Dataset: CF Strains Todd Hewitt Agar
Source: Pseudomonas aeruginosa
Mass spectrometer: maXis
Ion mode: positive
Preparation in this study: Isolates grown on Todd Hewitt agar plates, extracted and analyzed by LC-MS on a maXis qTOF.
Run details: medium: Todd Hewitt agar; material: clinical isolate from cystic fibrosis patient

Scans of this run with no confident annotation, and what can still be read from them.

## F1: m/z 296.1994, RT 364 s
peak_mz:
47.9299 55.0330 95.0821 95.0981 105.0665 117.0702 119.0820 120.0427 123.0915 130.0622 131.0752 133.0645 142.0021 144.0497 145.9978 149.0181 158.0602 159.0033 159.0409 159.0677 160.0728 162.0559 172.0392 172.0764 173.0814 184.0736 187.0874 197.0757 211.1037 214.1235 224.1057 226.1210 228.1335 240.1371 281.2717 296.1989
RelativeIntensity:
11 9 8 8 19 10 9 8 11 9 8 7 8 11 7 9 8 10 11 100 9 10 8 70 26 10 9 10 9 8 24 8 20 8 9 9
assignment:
- - - - - [C9H9+] - [C7H6NO+] - - - [C9H9O+] - - - - [C10H8NO+] - - - - - - [C11H10NO+] - [C12H10NO+] - - - [C14H16NO+] [C15H14NO+] [C15H16NO+] - [C16H18NO+] - [precursor]
What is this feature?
Ion formula probably C20H26NO+. Class: Quinolines and derivatives.

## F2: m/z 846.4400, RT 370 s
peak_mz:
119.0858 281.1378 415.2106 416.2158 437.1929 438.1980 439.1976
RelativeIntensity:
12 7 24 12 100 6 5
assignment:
[C9H11+] [C15H21O5+] [C24H31O6+] - [C26H29O6+] - -
Annotation?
Ion formula probably C48H64NO12+. Another ion of the same compound would help confirm this.

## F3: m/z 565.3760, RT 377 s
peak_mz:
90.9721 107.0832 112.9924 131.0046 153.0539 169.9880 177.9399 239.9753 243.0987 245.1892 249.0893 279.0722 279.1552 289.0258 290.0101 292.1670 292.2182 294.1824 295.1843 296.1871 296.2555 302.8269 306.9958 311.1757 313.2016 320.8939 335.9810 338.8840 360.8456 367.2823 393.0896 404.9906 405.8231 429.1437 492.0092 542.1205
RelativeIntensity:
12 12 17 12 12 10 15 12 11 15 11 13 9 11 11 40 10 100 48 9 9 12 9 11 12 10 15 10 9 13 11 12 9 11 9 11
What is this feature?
Composition C36H50N2NaO2+; not identified further. A better scan would help confirm this.
